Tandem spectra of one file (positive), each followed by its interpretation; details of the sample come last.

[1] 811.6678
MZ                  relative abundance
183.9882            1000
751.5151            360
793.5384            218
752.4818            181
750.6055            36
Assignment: Tentative composition C47H92N2O6P+. Retention time: 22.5 min.

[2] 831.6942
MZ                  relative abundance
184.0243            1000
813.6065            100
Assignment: Tentative composition C47H96N2O7P+. This scan alone may not settle the call. Retention time: 22.6 min.

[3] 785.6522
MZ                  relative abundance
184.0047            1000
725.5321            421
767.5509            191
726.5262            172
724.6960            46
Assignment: The ion is C45H90N2O6P+. This scan alone may not settle the call. Retention time: 22.6 min.

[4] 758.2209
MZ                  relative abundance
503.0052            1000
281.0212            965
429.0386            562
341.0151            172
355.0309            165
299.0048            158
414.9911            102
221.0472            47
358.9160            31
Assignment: Reads as siloxane background ion. This scan alone may not settle the call. Retention time: 22.6 min.

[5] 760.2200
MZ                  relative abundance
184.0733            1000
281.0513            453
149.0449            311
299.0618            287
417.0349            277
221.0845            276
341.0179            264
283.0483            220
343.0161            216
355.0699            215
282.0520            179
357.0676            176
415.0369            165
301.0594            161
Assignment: By mass alone: 149.0449 C5H9O5+. Retention time: 22.6 min.

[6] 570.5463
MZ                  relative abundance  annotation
570.5476            1000                C35H72NO4+ precursor
95.0853             338                 C7H11+
109.1011            211                 C8H13+
272.2966            187
225.2213            171                 C15H29O+
135.1169            171                 C10H15+
121.1012            153                 C9H13+
123.1168            109                 C9H15+
254.2861            86
97.1013             86                  C7H13+
149.1325            77                  C11H17+
137.1325            53                  C10H17+
111.1172            48                  C8H15+
93.0696             47                  C7H9+
Assignment: Tentative composition C35H72NO4+. This scan alone may not settle the call. Retention time: 22.6 min.

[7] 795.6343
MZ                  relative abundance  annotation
612.5699            1000
736.5620            467                 C41H80NNaO6P+ (C3H9N lost)
146.9819            121                 C2H5NaO4P+
795.6362            41                  C44H89N2NaO6P+ precursor
Assignment: Ion C44H89N2NaO6P+, likely [M+Na]+ of C44H89N2O6P; structure open. Retention time: 22.7 min.

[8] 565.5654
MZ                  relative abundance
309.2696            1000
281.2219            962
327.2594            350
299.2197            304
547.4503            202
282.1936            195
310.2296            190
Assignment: The ion is C36H73N2O2+. This scan alone may not settle the call. Some main peaks are unassigned, so the spectrum may be mixed. Retention time: 22.8 min.

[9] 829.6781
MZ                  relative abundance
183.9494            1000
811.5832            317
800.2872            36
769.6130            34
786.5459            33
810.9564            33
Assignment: Tentative composition C47H94N2O7P+. This scan alone may not settle the call. Some main peaks are unassigned, so the spectrum may be mixed. Retention time: 22.8 min.

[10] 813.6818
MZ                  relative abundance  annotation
184.0129            1000
689.5294            215
795.6196            137
796.4968            117
753.5726            78
783.2778            62
185.0572            45                  C5H14O5P+
690.5179            45
754.5684            40
667.5648            33
794.6507            31
Assignment: Probably SM 42:2;O2, C47H93N2O6P, as [M+H]+. This scan alone may not settle the call. Retention time: 22.9 min.

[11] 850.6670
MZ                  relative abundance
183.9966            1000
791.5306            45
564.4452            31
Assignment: Tentative composition C50H93NO7P+. Some main peaks are unassigned, so the spectrum may be mixed. Retention time: 22.9 min.

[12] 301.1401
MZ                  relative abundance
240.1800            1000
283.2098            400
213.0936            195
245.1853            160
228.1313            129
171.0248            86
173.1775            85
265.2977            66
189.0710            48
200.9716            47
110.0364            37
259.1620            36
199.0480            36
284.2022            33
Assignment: Tentative composition C16H22NaO4+. This scan alone may not settle the call. Retention time: 22.9 min.

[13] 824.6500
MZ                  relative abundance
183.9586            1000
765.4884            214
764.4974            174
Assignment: Tentative composition C48H91NO7P+. This scan alone may not settle the call. Some main peaks are unassigned, so the spectrum may be mixed. Retention time: 22.9 min.

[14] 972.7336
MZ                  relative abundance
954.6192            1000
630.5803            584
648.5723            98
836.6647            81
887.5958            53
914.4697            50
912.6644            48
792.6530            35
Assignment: Tentative composition C54H102NO13+. This scan alone may not settle the call. Some main peaks are unassigned, so the spectrum may be mixed. Retention time: 23.0 min.

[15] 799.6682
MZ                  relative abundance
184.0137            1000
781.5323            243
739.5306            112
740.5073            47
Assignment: Probably SM 41:2;O2, C46H91N2O6P, as [M+H]+. This scan alone may not settle the call. Retention time: 23.1 min.

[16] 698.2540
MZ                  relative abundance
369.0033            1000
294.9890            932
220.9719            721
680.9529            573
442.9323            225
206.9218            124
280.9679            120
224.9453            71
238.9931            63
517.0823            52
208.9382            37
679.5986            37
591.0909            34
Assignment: Reads as siloxane background ion. This scan alone may not settle the call. Retention time: 23.1 min.

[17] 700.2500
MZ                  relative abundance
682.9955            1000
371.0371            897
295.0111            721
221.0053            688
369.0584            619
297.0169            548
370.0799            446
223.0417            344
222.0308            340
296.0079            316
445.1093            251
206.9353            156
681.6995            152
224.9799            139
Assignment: Reads as siloxane background ion. This scan alone may not settle the call. Retention time: 23.1 min.

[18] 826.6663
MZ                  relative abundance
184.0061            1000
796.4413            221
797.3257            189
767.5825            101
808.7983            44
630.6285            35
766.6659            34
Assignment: Tentative composition C48H93NO7P+. This scan alone may not settle the call. Retention time: 23.1 min.

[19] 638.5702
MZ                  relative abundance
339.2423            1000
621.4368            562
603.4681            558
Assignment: Tentative composition C39H76NO5+. Some main peaks are unassigned, so the spectrum may be mixed. Retention time: 23.3 min.

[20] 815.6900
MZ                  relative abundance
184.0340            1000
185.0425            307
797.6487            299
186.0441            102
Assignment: Tentative composition C47H94N2O6P+. What was isolated is the M+2 isotope of that ion. Retention time: 23.4 min.

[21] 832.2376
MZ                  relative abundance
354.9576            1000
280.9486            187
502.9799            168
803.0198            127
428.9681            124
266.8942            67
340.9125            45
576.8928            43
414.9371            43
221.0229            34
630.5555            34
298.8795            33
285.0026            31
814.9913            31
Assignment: Reads as siloxane background ion. This scan alone may not settle the call. Retention time: 23.4 min.

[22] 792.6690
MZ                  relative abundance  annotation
264.2686            1000                C18H34N+
252.2687            116                 C17H34N+
282.2793            110                 C18H36NO+
614.6233            49                  C42H80NO+
612.6085            30
Assignment: Probably HexCer 42:2;O2, C48H91NO8, as [M+H-H2O]+. Retention time: 23.5 min.

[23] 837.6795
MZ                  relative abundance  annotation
654.6149            1000                C42H81NNaO2+
778.6080            614                 C44H86NNaO6P+ (C3H9N lost)
146.9819            205                 C2H5NaO4P+
837.6799            67                  C47H95N2NaO6P+ precursor
632.6342            58                  C42H82NO2+
653.6000            41
Assignment: Probably SM 42:1;O2, C47H95N2O6P, as [M+Na]+. Retention time: 23.6 min.

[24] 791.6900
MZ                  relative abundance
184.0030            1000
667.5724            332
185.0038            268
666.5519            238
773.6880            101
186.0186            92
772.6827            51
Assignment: Tentative composition C45H94N2O6P+. What was isolated is the M+2 isotope of that ion. Retention time: 23.6 min.

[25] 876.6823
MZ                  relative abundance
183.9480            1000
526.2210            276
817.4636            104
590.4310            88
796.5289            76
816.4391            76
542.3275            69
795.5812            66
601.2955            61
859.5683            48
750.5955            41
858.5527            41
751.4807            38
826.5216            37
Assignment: Tentative composition C52H95NO7P+. This scan alone may not settle the call. Some main peaks are unassigned, so the spectrum may be mixed. Retention time: 23.8 min.

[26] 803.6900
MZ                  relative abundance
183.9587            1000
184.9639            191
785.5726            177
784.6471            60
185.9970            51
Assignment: Tentative composition C46H94N2O6P+. What was isolated is the M+2 isotope of that ion. Retention time: 23.9 min.

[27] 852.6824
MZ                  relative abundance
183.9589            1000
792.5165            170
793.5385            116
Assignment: Tentative composition C50H95NO7P+. This scan alone may not settle the call. Some main peaks are unassigned, so the spectrum may be mixed. Retention time: 23.9 min.

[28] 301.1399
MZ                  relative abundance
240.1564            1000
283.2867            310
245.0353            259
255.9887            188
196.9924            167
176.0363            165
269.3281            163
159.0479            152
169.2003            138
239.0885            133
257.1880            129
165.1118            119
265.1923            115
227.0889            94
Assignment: The ion is C16H22NaO4+. Another ion of the same compound would help confirm this. Retention time: 23.9 min.

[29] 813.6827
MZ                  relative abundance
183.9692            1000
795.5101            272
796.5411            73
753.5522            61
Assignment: Tentative composition C47H94N2O6P+. This scan alone may not settle the call. Some main peaks are unassigned, so the spectrum may be mixed. Retention time: 24.0 min.

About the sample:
Organism or sample type: Homo sapiens
MS platform: LTQ Velos ETD
Material: blood plasma
Method: LC-MS/MS lipidomics positive mode
Clinical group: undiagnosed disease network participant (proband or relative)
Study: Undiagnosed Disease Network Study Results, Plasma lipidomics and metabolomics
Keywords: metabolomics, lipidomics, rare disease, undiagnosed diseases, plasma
